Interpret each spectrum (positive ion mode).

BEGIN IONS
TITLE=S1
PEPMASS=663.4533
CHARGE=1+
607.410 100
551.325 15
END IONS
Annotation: The ion is C42H64O4P+. A better scan would help confirm this. Retention time: 62.4 min.

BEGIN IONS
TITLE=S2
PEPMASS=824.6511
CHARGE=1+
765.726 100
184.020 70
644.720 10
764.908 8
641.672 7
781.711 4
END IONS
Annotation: Ion formula probably C48H91NO7P+. A better scan would help confirm this. Much of the strong signal is not assigned to this ion. Retention time: 62.4 min.

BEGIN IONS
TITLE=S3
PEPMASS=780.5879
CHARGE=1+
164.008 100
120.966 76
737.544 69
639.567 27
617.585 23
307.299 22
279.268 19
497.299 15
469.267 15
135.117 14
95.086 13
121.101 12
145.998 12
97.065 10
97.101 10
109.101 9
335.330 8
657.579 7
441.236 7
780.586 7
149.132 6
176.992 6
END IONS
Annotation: Mass differences fit C2H8NO4P to 639.567. Fragments with one fitting formula: 149.132 C11H17+, 135.117 C10H15+, 121.101 C9H13+, 109.101 C8H13+, 97.101 C7H13+, 97.065 C6H9O+, 95.086 C7H11+. Formula: undetermined. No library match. Retention time: 62.4 min.

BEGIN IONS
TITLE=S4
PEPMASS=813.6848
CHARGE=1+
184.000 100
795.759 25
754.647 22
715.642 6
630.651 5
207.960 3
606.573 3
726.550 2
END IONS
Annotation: Likely formula C47H93N2O6P ([M+H]+, ion C47H94N2O6P+). Class: Sphingolipids. Retention time: 62.6 min.
Peak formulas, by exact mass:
184.000 C3H7NO6P+
754.647 C45H89NO5P+ loss of C2H5NO

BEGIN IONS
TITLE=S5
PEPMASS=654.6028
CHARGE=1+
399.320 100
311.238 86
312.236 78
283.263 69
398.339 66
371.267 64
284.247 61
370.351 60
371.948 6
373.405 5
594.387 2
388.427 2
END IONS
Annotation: Ion formula probably C40H80NO5+. Retention time: 62.6 min.

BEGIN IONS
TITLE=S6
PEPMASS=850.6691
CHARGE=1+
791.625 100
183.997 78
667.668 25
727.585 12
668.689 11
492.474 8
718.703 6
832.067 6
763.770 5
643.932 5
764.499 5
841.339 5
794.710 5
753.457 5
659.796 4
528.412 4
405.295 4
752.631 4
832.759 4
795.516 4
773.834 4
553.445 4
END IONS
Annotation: Ion formula probably C50H93NO7P+. Retention time: 62.6 min.

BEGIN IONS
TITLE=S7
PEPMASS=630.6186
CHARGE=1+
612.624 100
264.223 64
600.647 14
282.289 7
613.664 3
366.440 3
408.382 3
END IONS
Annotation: The ion is C42H80NO2+. A better scan would help confirm this. Much of the strong signal is not assigned to this ion. Retention time: 62.6 min.

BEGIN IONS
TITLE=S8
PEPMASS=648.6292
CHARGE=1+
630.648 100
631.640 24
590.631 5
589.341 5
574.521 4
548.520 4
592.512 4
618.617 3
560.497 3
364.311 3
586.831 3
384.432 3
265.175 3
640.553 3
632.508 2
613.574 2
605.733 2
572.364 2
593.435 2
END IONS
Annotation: Likely inorganic or metal-containing ion. Retention time: 62.7 min.

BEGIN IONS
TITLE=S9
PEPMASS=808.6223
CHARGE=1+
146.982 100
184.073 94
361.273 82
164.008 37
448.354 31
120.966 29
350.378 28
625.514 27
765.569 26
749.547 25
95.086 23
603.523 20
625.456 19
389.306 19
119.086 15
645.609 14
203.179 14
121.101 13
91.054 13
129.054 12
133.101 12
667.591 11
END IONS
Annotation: The ion is C47H87NO7P+. Retention time: 62.7 min.
Peak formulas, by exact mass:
91.054 C7H7+
95.086 C7H11+
119.086 C9H11+
121.101 C9H13+
129.054 C6H9O3+
133.101 C10H13+
184.073 C5H15NO4P+
203.179 C15H23+
350.378 C24H48N+
361.273 C23H37O3+
389.306 C25H41O3+
448.354 C24H51NO4P+
625.514 C34H74O7P+ loss of C13H13N
667.591 C44H77NO3+•
749.547 C44H78O7P+ loss of C3H9N
765.569 C44H80NO7P+•

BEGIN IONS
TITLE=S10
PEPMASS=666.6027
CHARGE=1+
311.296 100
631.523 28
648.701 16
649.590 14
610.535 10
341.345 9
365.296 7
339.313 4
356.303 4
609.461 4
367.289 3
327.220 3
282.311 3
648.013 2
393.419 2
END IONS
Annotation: Ion formula probably C41H80NO5+. Retention time: 62.7 min.

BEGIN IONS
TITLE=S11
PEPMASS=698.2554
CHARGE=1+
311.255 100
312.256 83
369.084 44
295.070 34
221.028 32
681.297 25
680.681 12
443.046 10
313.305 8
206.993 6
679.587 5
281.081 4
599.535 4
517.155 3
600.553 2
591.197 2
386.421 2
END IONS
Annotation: Likely siloxane background ion. A better scan would help confirm this. Retention time: 62.8 min.

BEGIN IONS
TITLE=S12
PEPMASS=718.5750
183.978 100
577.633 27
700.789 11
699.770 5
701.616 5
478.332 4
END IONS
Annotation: Ion formula probably C40H81NO7P+. A better scan would help confirm this. Retention time: 62.9 min.

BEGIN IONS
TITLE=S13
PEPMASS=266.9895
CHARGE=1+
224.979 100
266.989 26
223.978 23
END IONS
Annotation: Likely inorganic or metal-containing ion. Retention time: 62.9 min.

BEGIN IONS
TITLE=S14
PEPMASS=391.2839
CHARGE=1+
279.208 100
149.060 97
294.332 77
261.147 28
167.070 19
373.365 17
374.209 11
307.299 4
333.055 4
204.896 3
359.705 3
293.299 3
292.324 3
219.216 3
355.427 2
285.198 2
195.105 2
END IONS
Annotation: Ion formula probably C24H39O4+. Retention time: 63.0 min.

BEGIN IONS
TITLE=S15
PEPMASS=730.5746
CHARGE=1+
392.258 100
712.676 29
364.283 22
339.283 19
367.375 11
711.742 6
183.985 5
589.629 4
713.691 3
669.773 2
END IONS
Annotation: Ion formula probably C41H81NO7P+. Retention time: 63.1 min.

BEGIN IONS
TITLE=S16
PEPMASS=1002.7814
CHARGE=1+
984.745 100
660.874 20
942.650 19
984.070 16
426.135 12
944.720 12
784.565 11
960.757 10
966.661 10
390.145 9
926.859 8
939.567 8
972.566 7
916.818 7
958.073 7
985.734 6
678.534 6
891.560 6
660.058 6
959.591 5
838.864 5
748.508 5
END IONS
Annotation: Ion formula probably C56H108NO13+. A better scan would help confirm this. Retention time: 63.2 min.
Peak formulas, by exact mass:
944.720 C53H100O13+•
984.745 C56H104O13+•

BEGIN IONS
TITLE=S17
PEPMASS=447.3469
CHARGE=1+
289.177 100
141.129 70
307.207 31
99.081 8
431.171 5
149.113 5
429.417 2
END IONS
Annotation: Ion formula probably C28H47O4+. Much of the strong signal is not assigned to this ion. Retention time: 63.3 min.

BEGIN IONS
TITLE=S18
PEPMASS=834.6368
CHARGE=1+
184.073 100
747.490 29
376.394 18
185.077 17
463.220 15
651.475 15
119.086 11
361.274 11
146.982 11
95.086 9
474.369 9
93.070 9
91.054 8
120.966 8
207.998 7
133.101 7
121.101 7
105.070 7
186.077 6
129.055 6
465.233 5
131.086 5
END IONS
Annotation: Ion formula probably C49H89NO7P+. Retention time: 63.3 min.
Peak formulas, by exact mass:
91.054 C7H7+
93.070 C7H9+
95.086 C7H11+
105.070 C8H9+
119.086 C9H11+
121.101 C9H13+
129.055 C6H9O3+
131.086 C10H11+
133.101 C10H13+
184.073 C5H15NO4P+
361.274 C23H37O3+
376.394 C26H50N+
474.369 C26H53NO4P+
651.475 C38H68O6P+ loss of C11H21NO

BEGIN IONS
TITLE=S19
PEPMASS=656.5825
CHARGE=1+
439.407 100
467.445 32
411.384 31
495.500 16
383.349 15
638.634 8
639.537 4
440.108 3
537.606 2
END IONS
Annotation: The ion is C39H78NO6+. A better scan would help confirm this. Retention time: 63.3 min.

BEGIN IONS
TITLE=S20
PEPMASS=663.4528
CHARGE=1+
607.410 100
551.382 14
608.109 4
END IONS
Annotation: The ion is C42H64O4P+. A better scan would help confirm this. Retention time: 63.4 min.

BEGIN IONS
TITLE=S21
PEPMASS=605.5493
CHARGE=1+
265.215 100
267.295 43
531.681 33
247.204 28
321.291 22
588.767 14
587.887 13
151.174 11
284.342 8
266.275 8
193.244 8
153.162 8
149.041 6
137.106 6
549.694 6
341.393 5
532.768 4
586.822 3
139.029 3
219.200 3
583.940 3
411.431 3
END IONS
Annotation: Ion formula probably C39H73O4+. Retention time: 63.4 min.

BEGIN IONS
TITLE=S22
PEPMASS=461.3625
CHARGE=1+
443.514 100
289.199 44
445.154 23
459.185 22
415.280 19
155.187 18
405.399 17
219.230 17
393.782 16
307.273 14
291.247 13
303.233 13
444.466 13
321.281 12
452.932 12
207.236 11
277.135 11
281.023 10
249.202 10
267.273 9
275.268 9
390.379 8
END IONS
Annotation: Ion formula probably C29H49O4+. Retention time: 63.6 min.

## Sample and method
Species: Homo sapiens
Mass spectrometer: LTQ Orbitrap Velos
Study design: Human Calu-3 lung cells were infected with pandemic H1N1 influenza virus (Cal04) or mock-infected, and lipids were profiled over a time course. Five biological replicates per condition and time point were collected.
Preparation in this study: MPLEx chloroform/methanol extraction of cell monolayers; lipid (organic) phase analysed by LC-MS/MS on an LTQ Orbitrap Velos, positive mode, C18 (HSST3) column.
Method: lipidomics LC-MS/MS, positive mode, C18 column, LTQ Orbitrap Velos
Time: 0 h
Treatment: mock infection
Extract: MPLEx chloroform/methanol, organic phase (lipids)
Strain: Calu-3
Material: cultured lung cells, lipid extract
Study: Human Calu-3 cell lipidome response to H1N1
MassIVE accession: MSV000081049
